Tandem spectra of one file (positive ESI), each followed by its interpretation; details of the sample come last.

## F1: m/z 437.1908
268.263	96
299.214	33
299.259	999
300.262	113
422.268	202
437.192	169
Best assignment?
Best ion formula, uncertain: C24H30NaO6+. This ion alone may not settle the call. Much of the strong signal is not assigned to this ion. Eluted at 420 s.

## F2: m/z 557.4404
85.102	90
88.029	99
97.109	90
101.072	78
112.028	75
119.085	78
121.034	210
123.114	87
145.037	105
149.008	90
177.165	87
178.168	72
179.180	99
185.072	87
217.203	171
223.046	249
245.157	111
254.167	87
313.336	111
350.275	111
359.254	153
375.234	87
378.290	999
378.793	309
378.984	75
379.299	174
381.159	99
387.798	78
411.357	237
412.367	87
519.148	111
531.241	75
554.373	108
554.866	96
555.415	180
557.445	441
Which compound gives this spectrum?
Fragments with one fitting formula: 101.072 C4H9N2O+, 85.102 C6H13+. Eluted at 643 s.

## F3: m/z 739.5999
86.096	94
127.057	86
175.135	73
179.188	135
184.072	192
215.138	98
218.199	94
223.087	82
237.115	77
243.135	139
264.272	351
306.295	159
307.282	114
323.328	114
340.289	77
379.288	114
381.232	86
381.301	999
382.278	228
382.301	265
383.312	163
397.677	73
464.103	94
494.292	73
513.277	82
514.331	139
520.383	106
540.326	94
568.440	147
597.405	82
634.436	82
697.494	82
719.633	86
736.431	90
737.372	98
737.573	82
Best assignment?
Best ion formula, uncertain: C42H84NaO8+. A better scan would help confirm this. Eluted at 629 s.
Peak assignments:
  m/z 379.288 C23H39O4+
  m/z 323.328 C22H43O+
  m/z 175.135 C9H19O3+

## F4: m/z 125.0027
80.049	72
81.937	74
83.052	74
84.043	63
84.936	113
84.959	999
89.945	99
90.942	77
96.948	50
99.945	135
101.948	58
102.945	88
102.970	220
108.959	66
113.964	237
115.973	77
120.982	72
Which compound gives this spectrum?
Reads as inorganic or metal-containing ion. Eluted at 899 s.

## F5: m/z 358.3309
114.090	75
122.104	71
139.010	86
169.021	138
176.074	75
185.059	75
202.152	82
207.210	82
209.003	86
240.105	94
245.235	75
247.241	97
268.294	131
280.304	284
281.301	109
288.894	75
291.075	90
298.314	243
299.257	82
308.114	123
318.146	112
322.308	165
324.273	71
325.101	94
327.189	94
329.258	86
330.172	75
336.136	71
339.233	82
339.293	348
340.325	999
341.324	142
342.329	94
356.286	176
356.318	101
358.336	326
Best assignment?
Best ion formula, uncertain: C21H44NO3+. Much of the strong signal is not assigned to this ion. Eluted at 534 s.

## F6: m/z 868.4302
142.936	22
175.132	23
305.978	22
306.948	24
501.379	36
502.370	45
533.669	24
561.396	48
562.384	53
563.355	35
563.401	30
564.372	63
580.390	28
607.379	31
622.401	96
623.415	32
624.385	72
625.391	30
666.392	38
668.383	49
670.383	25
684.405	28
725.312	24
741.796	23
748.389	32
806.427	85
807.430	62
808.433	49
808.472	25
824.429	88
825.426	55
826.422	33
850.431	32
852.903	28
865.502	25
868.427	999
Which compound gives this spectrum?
Neutral losses: C2H2O to 826.422, HNCO to 825.426. Eluted at 744 s.

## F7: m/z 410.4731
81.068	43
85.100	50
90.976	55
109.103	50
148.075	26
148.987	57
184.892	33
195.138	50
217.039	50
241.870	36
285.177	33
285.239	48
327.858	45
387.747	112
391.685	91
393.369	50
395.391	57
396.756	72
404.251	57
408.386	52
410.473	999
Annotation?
Fragments with one fitting formula: 109.103 C8H13+, 85.100 C6H13+. Eluted at 720 s.

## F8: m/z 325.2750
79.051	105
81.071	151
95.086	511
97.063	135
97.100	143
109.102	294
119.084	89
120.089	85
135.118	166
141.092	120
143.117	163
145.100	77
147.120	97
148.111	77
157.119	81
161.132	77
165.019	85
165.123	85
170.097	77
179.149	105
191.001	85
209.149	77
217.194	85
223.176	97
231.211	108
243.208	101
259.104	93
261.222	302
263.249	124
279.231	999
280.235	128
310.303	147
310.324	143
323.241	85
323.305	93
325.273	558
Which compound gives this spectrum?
Best ion formula, uncertain: C20H37O3+. Class: Fatty Acyls. Eluted at 471 s.
Peak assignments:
  m/z 325.273 precursor
  m/z 279.231 C18H31O2+ (C2H6O lost)
  m/z 261.222 C18H29O+ (C2H8O2 lost)
  m/z 243.208 C18H27+ (C2H10O3 lost)
  m/z 231.211 C17H27+ (C3H10O3 lost)
  m/z 161.132 C12H17+ (C8H20O3 lost)
  m/z 145.100 C11H13+ (C9H24O3 lost)
  m/z 141.092 C8H13O2+ (C12H24O lost)
  m/z 135.118 C10H15+ (C10H22O3 lost)
  m/z 119.084 C9H11+
  m/z 109.102 C8H13+
  m/z 97.100 C7H13+
  m/z 95.086 C7H11+
  m/z 81.071 C6H9+

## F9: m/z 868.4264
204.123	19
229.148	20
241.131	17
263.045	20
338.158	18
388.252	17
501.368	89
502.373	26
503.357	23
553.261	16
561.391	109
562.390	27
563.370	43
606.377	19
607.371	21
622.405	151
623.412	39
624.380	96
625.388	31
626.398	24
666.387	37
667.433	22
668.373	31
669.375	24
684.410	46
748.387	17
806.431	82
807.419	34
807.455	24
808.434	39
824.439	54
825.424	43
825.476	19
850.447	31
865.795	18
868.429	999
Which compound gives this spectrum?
Neutral losses: HNCO to 825.424, CO2 to 824.439. Eluted at 610 s.

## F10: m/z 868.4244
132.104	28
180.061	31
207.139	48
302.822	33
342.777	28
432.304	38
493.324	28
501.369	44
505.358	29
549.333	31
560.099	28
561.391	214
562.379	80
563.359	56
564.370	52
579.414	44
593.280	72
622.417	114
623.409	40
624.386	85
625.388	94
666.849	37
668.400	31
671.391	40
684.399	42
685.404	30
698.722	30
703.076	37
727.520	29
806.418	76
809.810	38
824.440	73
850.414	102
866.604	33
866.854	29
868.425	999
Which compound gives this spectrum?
Neutral losses: H2O to 850.414, CO2 to 824.440. Eluted at 780 s.

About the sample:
Organism: Mus musculus
Mass spectrometer: maXis
Preparation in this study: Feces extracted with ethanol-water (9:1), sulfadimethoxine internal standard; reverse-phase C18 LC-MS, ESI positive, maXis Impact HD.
Extract: ethanol-water (9:1)
Time: 6 months
Health: NASH, HCC
Strain: C57Bl/6
Antibiotics: none
Treatment: normal chow diet
Material: feces
Method: reverse phase C18, ESI positive, maXis Impact HD
Title: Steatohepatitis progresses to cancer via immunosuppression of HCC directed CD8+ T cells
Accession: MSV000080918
